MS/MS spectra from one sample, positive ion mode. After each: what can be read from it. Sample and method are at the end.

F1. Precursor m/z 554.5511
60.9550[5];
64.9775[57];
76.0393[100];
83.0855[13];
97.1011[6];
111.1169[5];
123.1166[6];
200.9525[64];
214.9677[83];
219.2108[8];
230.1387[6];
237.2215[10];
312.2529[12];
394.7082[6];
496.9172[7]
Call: Ion formula C35H72NO3+; adduct and structure open. A better scan would help confirm this. Some main peaks are unassigned, so the spectrum may be mixed. RT 513 s.

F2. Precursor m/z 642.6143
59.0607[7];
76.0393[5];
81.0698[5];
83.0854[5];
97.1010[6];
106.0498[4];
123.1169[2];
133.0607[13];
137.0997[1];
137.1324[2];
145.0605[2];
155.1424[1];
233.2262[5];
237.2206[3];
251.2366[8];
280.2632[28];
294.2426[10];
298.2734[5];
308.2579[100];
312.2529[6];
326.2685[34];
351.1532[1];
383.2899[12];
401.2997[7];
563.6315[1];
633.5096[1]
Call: Fragments with one fitting formula: 97.1010 C7H13+, 83.0854 C6H11+, 59.0607 C2H7N2+. RT 513 s.

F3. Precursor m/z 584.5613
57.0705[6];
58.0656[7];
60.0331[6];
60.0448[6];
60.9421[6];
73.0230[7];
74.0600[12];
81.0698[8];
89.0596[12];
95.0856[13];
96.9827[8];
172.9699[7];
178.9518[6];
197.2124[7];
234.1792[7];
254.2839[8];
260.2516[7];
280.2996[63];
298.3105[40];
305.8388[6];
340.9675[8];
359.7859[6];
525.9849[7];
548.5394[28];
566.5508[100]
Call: Fragments: 566.5508 C36H72NO3+, 548.5394 C36H70NO2+, 298.3105 C19H40NO+, 280.2996 C19H38N+, 95.0856 C7H11+, 74.0600 C3H8NO+. Ion C36H74NO4+, likely [M+H]+ of C36H73NO4; structure open. Likely class: Sphingolipids. Estimated probability 0.99. RT 514 s.

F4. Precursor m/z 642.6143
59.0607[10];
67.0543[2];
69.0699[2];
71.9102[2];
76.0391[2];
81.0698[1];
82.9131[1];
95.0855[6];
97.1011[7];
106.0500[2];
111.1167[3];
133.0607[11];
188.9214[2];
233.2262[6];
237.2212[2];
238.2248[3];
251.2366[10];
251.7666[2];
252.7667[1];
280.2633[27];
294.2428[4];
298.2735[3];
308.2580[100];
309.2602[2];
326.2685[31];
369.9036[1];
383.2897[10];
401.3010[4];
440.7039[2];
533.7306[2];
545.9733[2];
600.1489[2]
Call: Fragments with one fitting formula: 97.1011 C7H13+, 95.0855 C7H11+, 59.0607 C2H7N2+. RT 517 s.

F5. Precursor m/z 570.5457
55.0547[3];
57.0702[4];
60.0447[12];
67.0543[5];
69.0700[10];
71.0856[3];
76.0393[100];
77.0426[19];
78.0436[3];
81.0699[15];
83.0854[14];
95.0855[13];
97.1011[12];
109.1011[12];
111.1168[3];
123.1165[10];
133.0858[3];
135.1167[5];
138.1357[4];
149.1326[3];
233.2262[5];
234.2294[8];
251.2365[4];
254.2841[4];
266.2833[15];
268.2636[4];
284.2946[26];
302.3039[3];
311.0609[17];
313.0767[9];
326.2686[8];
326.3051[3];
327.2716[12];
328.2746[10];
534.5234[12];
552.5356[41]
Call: Peaks explained: 552.5356 C35H70NO3+, 284.2946 C18H38NO+, 76.0393 C2H6NO2+. Tentatively the lipid Cer 35:0;O3 (C35H71NO4, [M+H]+). Estimated probability 0.57. RT 518 s.

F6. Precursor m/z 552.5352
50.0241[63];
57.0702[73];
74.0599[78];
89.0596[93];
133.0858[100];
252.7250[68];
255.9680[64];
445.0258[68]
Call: Best ion formula, uncertain: C35H70NO3+. Estimated probability 0.74. RT 519 s.

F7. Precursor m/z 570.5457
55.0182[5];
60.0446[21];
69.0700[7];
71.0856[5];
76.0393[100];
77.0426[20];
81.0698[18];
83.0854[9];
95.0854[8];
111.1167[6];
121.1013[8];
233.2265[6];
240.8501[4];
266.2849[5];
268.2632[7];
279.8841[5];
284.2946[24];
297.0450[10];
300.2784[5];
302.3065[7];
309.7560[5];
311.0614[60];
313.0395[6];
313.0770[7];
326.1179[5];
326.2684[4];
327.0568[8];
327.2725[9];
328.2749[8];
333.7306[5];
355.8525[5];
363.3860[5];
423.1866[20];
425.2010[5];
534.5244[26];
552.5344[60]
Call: Fragments: 552.5344 C35H70NO3+, 76.0393 C2H6NO2+. Tentatively the lipid Cer 35:0;O3 (C35H71NO4, [M+H]+). Estimated probability 0.58. RT 521 s.

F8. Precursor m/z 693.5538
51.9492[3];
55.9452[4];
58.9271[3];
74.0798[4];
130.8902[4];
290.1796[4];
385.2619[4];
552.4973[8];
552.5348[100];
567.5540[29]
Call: Assigned ions: 552.5348 C35H70NO3+, 552.4973 C34H66NO4+. Tentatively the lipid PE-Cer 35:0;O3 (C37H77N2O7P, [M+H]+). Estimated probability 0.63. RT 522 s.

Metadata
Study organism: Bacteroidetes
MS platform: Q Exactive
Preparation in this study: Q Exactive LC-MS/MS of sphingolipid standards and a Bacteroides extract at stepped collision energies of 10 to 50.
Method: MS/MS collision energy 30
Genotype: wild type
Study: Analysis of sphingolipids produced by commensal Bacteroides
Tags: sphingolipids, bacteria, Bacteroides, microbiome, ceramides
